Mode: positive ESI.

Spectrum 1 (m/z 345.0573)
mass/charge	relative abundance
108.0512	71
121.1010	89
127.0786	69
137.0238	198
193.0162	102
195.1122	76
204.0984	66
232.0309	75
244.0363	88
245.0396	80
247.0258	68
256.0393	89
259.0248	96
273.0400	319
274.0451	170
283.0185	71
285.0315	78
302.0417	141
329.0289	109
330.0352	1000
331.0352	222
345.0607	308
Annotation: Tentative composition C17H13O8+. RT = 5.2 min.
Peak assignments: 137.0238 = C7H5O3+ | 259.0248 = C13H7O6+ (C4H6O2 lost) | 273.0400 = C14H9O6+ (C3H4O2 lost) | 329.0289 = C16H9O8+ (CH4 lost) | 345.0607 = C17H13O8+ precursor

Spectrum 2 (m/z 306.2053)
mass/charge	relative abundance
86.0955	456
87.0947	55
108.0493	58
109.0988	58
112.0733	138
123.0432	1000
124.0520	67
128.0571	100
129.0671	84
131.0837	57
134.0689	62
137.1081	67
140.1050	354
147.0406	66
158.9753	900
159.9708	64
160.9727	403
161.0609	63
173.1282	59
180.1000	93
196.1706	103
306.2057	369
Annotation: Tentative composition C18H28NO3+. RT = 5.3 min.
Peak assignments: 86.0955 = C5H12N+ | 109.0988 = C8H13+ | 112.0733 = C6H10NO+ | 123.0432 = C7H7O2+ | 129.0671 = C10H9+ | 131.0837 = C10H11+ | 140.1050 = C8H14NO+ | 180.1000 = C10H14NO2+ | 306.2057 = C18H28NO3+ precursor

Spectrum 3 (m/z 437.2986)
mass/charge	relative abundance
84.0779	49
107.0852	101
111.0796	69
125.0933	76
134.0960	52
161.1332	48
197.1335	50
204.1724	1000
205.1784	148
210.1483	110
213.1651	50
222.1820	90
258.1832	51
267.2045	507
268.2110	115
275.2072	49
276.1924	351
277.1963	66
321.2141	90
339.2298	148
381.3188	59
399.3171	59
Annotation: Tentative composition C24H41N2O5+. RT = 5.5 min.
Peak assignments: 107.0852 = C8H11+ | 111.0796 = C7H11O+ | 125.0933 = C8H13O+ | 134.0960 = C9H12N+ | 161.1332 = C12H17+ | 204.1724 = C14H22N+ | 210.1483 = C12H20NO2+ | 222.1820 = C14H24NO+ | 258.1832 = C17H24NO+ | 267.2045 = C15H27N2O2+ | 276.1924 = C17H26NO2+ | 321.2141 = C18H29N2O3+ | 339.2298 = C23H31O2+ (CH10N2O3 lost)

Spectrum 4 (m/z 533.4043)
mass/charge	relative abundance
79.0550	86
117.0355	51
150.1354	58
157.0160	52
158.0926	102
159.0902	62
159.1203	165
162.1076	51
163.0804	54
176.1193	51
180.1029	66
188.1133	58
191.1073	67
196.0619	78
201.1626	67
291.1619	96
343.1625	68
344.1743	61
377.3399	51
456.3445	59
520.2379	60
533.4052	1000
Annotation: Low-mass fragments fit 79.0550 C6H7+. Formula: undetermined. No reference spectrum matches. RT = 5.6 min

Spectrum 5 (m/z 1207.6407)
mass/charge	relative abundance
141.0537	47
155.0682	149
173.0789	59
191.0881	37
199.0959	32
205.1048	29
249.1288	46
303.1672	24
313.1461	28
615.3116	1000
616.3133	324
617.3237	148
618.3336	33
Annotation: Ion formula C66H88N8NaO12+; adduct and structure open. Some main peaks are unassigned, so the spectrum may be mixed. RT = 5.7 min

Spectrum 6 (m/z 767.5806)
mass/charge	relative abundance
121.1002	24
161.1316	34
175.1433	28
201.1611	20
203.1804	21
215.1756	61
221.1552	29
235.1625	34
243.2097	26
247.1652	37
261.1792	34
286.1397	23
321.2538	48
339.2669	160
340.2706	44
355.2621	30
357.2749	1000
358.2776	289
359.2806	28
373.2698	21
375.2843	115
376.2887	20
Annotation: Tentatively CC(CCC(=O)OC1CCC2(C)C(CCC3C2CC(O)C2(C)C(C(C)CCC(=O)O)CCC32)C1)C1CCC2C3CCC4CC(O)CCC4(C)C3CC(O)C12C or a related isomer (C48H78O7, [M+H]+). RT = 5.9 min.
Candidates for C48H78O7 [M+H]+, with the chance of each: CC(CCC(=O)OC1CCC2(C)C(C1)CC(O)C1C2CCC2(C)C(C(C)CCC(=O)O)CCC12)C1CCC2C3C(O)CC4CC(O)CCC4(C)C3CCC12C (12%) | CC(CCC(=O)OC1CCC2(C)C(CCC3C2CC(O)C2(C)C(C(C)CCC(=O)O)CCC32)C1)C1CCC2C3CCC4CC(O)CCC4(C)C3CC(O)C12C (8%) | CC(CCC(=O)O)C1CCC2C3C(O)CC4CC(OC(=O)CCC(C)C5CCC6C7CCC8CC(O)CCC8(C)C7CC(O)C56C)CCC4(C)C3CCC12C (3%) | CC(CCC(=O)OC1CCC2(C)C(C1)CC(O)C1C2CCC2(C)C(C(C)CCC(=O)O)CCC12)C1CCC2C3CC(O)C4CC(O)CCC4(C)C3CCC12C (3%) | CC(CCC(=O)OC1CC2CC(O)CCC2(C)C2CCC3(C)C(C(C)CCC(=O)O)CCC3C12)C1CCC2C3C(O)CC4CC(O)CCC4(C)C3CCC12C (3%) | none of these (71%)
Peak assignments: 215.1756 = C16H23+ | 321.2538 = C24H33+ | 339.2669 = C24H35O+ | 357.2749 = C24H37O2+ | 375.2843 = C24H39O3+

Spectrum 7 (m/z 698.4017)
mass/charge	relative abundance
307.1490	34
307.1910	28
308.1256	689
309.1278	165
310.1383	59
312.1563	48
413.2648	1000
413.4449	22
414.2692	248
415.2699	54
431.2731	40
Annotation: Ranked ion formulas (unconfirmed): C43H56NO7+ (95% of fragment height); C36H60NO12+ (95% of fragment height). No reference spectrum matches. RT = 5.9 min

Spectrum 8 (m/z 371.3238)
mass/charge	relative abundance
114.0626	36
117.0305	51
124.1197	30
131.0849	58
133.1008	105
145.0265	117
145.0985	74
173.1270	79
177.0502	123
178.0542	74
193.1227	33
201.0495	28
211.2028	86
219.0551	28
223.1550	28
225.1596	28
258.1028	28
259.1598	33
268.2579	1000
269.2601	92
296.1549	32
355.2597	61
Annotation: Ion formula C21H43N2O3+; adduct and structure open. A better scan would help confirm this. Some main peaks are unassigned, so the spectrum may be mixed. RT = 6.0 min

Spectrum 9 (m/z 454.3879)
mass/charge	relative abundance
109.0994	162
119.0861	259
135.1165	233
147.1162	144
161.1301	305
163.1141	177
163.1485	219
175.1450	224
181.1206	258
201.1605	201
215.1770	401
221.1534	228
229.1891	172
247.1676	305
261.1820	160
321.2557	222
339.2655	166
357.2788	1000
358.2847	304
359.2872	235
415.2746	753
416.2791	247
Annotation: Low-mass fragments fit 163.1485 C12H19+, 135.1165 C10H15+. Formula: undetermined. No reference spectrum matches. RT = 6.2 min

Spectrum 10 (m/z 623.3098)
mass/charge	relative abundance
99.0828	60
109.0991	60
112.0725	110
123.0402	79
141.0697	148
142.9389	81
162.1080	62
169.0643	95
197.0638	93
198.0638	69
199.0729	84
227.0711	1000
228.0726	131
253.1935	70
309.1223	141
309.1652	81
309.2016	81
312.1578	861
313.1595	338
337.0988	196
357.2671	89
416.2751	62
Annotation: Ion formula C38H43N2O6+; adduct and structure open. A better scan would help confirm this. RT = 6.4 min.
Peak assignments: 109.0991 = C8H13+ | 123.0402 = C2H7N2O4+ | 141.0697 = C11H9+ | 169.0643 = C12H9O+ | 199.0729 = C13H11O2+ | 253.1935 = C19H25+ | 312.1578 = C19H22NO3+

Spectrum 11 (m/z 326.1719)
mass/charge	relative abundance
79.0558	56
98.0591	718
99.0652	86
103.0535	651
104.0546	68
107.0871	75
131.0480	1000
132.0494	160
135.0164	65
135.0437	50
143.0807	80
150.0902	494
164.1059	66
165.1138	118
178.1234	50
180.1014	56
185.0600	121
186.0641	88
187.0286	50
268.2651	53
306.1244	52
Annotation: Tentatively O=C(C=CC=CCCC=Cc1ccc2c(c1)OCO2)N1CCCC1 (C20H23NO3, [M+H]+). Class: Benzodioxoles. RT = 6.4 min.
Candidates for C20H23NO3 [M+H]+, with the chance of each: O=C(C=CC=CCCC=Cc1ccc2c(c1)OCO2)N1CCCC1 (59%) | none of these (41%)
Peak assignments: 98.0591 = C5H8NO+ | 103.0535 = C8H7+ | 131.0480 = C9H7O+ | 135.0437 = C8H7O2+ | 150.0902 = C9H12NO+ | 164.1059 = C10H14NO+ | 178.1234 = C11H16NO+ | 180.1014 = C10H14NO2+ | 185.0600 = C12H9O2+

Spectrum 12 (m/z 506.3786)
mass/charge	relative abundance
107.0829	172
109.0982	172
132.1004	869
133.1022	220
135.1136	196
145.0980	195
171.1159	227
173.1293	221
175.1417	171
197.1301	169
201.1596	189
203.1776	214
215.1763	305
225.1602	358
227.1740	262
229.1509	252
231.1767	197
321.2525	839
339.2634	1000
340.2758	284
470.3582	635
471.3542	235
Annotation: Ion formula C30H52NO5+; adduct and structure open. RT = 6.5 min.
Peak assignments: 107.0829 = C8H11+ | 132.1004 = C6H14NO2+ | 171.1159 = C13H15+ | 173.1293 = C13H17+ | 197.1301 = C15H17+ | 203.1776 = C15H23+ | 215.1763 = C16H23+ | 225.1602 = C17H21+ | 470.3582 = C30H48NO3+ (2 H2O lost)

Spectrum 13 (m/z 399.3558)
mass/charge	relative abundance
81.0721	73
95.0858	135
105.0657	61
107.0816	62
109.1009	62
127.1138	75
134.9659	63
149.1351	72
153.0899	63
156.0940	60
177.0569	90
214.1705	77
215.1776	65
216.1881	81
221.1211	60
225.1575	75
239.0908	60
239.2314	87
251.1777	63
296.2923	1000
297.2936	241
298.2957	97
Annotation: C23H47N2O3+; most likely C23H46N2O3 as [M+H]+. No structure assigned. Class: Carboxylic acids and derivatives. RT = 6.7 min.
Candidates for C23H46N2O3 [M+H]+, with the chance of each: pendecamaine, CCCCCCCCCCCCCCCC(=O)NCCC[N+](C)(C)CC(=O)[O-] (47%) | none of these (53%)
Peak assignments: 95.0858 = C7H11+ | 105.0657 = C3H9N2O2+ | 107.0816 = C3H11N2O2+ | 109.1009 = C8H13+ | 153.0899 = C9H13O2+ | 215.1776 = C16H23+ | 296.2923 = C19H38NO+

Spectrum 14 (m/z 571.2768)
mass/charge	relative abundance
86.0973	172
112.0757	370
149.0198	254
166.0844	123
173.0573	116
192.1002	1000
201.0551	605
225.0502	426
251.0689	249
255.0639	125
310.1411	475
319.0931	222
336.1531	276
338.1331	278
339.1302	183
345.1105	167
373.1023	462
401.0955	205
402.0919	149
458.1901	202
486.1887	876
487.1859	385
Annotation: Tentatively O=C(C=CC1C(C(=O)N2CCCCC2)C(C=Cc2ccc3c(c2)OCO3)C1c1ccc2c(c1)OCO2)N1CCCCC1 or a related isomer (C34H38N2O6, [M+H]+). Class: Benzodioxoles. RT = 7.0 min.
Candidates for C34H38N2O6 [M+H]+, with the chance of each: O=C(C1C=CC(c2ccc3c(c2)OCO3)C(C=Cc2ccc3c(c2)OCO3)C1C(=O)N1CCCCC1)N1CCCCC1 (14%) | O=C(C1C=CC(c2ccc3c(c2)OCO3)C(C(=O)N2CCCCC2)C1C=Cc1ccc2c(c1)OCO2)N1CCCCC1 (5%) | O=C(C=CC1C(C(=O)N2CCCCC2)C(C=Cc2ccc3c(c2)OCO3)C1c1ccc2c(c1)OCO2)N1CCCCC1 (3%) | O=C(C=CC1C(C(=O)N2CCCCC2)C=CC(c2ccc3c(c2)OCO3)C1c1ccc2c(c1)OCO2)N1CCCCC1 (3%) | none of these (75%)
Peak assignments: 86.0973 = C5H12N+ | 112.0757 = C6H10NO+ | 149.0198 = C3H5N2O5+ | 166.0844 = C9H12NO2+ | 173.0573 = C11H9O2+ | 192.1002 = C11H14NO2+ | 225.0502 = C9H9N2O5+ | 251.0689 = C16H11O3+ | 255.0639 = C15H11O4+ | 310.1411 = C19H20NO3+ | 338.1331 = C20H20NO4+ | 339.1302 = C19H19N2O4+ | 345.1105 = C22H17O4+ | 373.1023 = C23H17O5+ | 401.0955 = C24H17O6+ | 402.0919 = C23H16NO6+ | 458.1901 = C28H28NO5+ | 486.1887 = C29H28NO6+ (C5H11N lost) | 487.1859 = C28H27N2O6+ (C6H12 lost)

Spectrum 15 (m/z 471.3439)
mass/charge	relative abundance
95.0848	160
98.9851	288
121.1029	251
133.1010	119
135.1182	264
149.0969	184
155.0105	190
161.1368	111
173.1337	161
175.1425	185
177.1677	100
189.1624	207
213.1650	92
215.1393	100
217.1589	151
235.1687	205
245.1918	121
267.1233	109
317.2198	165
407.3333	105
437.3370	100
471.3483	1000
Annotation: Ion formula C30H47O4+; adduct and structure open. RT = 7.2 min

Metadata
The study covers: Homo sapiens, Bacteria
Mass spectrometer: Orbitrap Fusion
Preparation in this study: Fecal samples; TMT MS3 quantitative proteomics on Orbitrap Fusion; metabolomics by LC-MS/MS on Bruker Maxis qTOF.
Study: UC Severity Multiomics MSV000082094
Keywords: Ulcerative Colitis, Metaproteomics, Quantitative Proteomics
